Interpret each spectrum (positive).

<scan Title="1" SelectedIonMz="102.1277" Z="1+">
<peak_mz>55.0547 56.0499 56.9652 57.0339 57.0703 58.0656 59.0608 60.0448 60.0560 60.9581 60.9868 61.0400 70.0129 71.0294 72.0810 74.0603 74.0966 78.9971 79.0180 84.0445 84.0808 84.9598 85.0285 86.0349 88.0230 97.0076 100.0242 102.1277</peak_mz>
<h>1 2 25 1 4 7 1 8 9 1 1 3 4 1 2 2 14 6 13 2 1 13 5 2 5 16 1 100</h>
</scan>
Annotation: Likely formula C6H15N ([M+H]+, ion C6H16N+). It comes off at 0.8 min.

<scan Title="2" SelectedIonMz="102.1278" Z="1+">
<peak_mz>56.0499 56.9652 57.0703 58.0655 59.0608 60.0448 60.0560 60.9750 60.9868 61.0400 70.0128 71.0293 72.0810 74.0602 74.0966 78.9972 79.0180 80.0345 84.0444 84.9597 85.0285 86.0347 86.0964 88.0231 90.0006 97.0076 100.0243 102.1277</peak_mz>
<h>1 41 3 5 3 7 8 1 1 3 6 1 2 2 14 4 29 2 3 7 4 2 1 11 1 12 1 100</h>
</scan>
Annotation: Likely formula C6H15N ([M+H]+, ion C6H16N+). It comes off at 2.2 min.

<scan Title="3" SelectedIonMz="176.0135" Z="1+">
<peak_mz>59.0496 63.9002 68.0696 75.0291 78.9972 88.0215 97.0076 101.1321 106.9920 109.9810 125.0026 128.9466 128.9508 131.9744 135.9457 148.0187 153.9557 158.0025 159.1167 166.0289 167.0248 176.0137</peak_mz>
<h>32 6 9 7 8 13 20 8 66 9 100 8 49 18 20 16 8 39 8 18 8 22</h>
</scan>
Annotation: Precursor loses H2O to 158.0025, CO to 148.0187. No confident formula. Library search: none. It comes off at 3.1 min.

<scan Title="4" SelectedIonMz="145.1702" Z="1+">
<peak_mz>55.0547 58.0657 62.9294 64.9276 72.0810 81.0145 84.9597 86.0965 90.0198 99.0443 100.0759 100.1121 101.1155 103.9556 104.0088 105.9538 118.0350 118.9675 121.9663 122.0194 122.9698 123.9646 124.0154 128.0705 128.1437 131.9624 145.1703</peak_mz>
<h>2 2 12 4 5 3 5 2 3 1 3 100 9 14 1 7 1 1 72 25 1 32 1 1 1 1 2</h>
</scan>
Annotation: Likely formula C8H20N2 ([M+H]+, ion C8H21N2+). Much of the strong signal is not assigned to this ion. It comes off at 4.3 min.

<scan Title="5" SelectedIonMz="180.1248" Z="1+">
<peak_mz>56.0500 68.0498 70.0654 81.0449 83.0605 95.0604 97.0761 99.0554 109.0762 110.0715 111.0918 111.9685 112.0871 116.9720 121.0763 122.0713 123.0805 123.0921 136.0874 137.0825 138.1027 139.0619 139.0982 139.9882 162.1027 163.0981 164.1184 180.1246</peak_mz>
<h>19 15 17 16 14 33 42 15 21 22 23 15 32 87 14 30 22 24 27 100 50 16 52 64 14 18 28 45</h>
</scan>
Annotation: Ion formula probably C8H14N5+. It comes off at 8.1 min.
Peak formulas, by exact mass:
- 180.1246: C8H14N5+ precursor
- 163.0981: C8H11N4+ loss of NH3
- 139.0982: C6H11N4+ loss of C2H3N
- 138.1027: C7H12N3+ loss of CH2N2
- 137.0825: C6H9N4+ loss of C2H5N
- 136.0874: C7H10N3+ loss of CH4N2
- 123.0921: C7H11N2+ loss of CH3N3
- 122.0713: C6H8N3+ loss of C2H6N2
- 121.0763: C7H9N2+ loss of CH5N3
- 112.0871: C5H10N3+ loss of C3H4N2
- 111.0918: C6H11N2+ loss of C2H3N3
- 110.0715: C5H8N3+ loss of C3H6N2
- 109.0762: C6H9N2+ loss of C2H5N3
- 97.0761: C5H9N2+ loss of C3H5N3
- 95.0604: C5H7N2+ loss of C3H7N3
- 83.0605: C4H7N2+ loss of C4H7N3
- 81.0449: C4H5N2+ loss of C4H9N3
- 70.0654: C4H8N+
- 68.0498: C4H6N+
- 56.0500: C3H6N+

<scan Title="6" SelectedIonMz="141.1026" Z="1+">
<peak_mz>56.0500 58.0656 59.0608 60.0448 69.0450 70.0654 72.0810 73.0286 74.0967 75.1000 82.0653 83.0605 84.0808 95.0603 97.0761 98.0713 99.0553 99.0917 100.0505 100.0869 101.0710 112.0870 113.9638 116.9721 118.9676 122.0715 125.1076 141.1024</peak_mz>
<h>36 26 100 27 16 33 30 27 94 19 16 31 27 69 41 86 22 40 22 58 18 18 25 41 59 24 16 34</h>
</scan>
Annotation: Ion formula probably C7H13N2O+. A better scan would help confirm this. It comes off at 8.2 min.
Peak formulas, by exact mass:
- 141.1024: C7H13N2O+ precursor
- 101.0710: C4H9N2O+ loss of C3H4
- 99.0917: C5H11N2+ loss of C2H2O
- 99.0553: C4H7N2O+ loss of C3H6
- 97.0761: C5H9N2+ loss of C2H4O
- 95.0603: C5H7N2+ loss of C2H6O
- 84.0808: C5H10N+ loss of C2H3NO
- 83.0605: C4H7N2+ loss of C3H6O
- 82.0653: C5H8N+ loss of C2H5NO
- 74.0967: C4H12N+ loss of C3HNO
- 72.0810: C4H10N+ loss of C3H3NO
- 70.0654: C4H8N+ loss of C3H5NO
- 69.0450: C3H5N2+ loss of C4H8O
- 60.0448: C2H6NO+ loss of C5H7N
- 59.0608: C2H7N2+ loss of C5H6O
- 58.0656: C3H8N+ loss of C4H5NO
- 56.0500: C3H6N+ loss of C4H7NO

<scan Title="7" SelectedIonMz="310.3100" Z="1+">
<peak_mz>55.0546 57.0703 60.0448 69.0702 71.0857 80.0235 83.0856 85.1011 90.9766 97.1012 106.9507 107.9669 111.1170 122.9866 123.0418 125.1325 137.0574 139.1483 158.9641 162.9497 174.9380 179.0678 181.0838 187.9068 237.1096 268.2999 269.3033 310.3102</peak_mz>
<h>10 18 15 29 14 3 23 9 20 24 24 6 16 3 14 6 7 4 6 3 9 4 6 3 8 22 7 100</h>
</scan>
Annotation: Likely formula C20H39NO ([M+H]+, ion C20H40NO+). It comes off at 8.2 min.
Possible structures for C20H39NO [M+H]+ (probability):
- N-[(Z)-octadec-9-enyl]acetamide, CCCCCCCCC=CCCCCCCCCNC(C)=O, p=0.33
- none of these, p=0.67
Peak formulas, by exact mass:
- 310.3102: C20H40NO+ precursor
- 268.2999: C18H38N+ loss of C2H2O
- 139.1483: C10H19+
- 125.1325: C9H17+
- 111.1170: C8H15+
- 97.1012: C7H13+
- 85.1011: C6H13+
- 83.0856: C6H11+
- 71.0857: C5H11+
- 69.0702: C5H9+
- 60.0448: C2H6NO+
- 57.0703: C4H9+
- 55.0546: C4H7+

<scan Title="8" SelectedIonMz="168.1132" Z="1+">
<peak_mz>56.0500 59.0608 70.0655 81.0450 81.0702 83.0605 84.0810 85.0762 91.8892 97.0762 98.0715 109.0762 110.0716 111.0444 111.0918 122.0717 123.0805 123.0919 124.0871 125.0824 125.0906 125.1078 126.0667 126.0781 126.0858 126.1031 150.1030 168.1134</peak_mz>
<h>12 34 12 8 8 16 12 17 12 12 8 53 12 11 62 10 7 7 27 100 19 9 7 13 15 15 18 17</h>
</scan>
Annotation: The ion is C8H14N3O+. It comes off at 8.3 min.
Peak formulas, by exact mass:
- 168.1134: C8H14N3O+ precursor
- 150.1030: C8H12N3+ loss of H2O
- 126.1031: C6H12N3+ loss of C2H2O
- 126.0667: C5H8N3O+ loss of C3H6
- 125.1078: C7H13N2+ loss of HNCO
- 124.0871: C6H10N3+ loss of C2H4O
- 123.0919: C7H11N2+ loss of CH3NO
- 122.0717: C6H8N3+ loss of C2H6O
- 111.0918: C6H11N2+ loss of C2H3NO
- 110.0716: C5H8N3+ loss of C3H6O
- 109.0762: C6H9N2+ loss of C2H5NO
- 98.0715: C4H8N3+ loss of C4H6O
- 97.0762: C5H9N2+ loss of C3H5NO
- 85.0762: C4H9N2+ loss of C4H5NO
- 84.0810: C5H10N+ loss of C3H4N2O
- 83.0605: C4H7N2+ loss of C4H7NO
- 81.0702: C6H9+ loss of C2H5N3O
- 81.0450: C4H5N2+ loss of C4H9NO
- 70.0655: C4H8N+ loss of C4H6N2O
- 59.0608: C2H7N2+
- 56.0500: C3H6N+

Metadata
Instrument: Q Exactive
Run type: blank
Title: Schizophrenia and aging study
Accession: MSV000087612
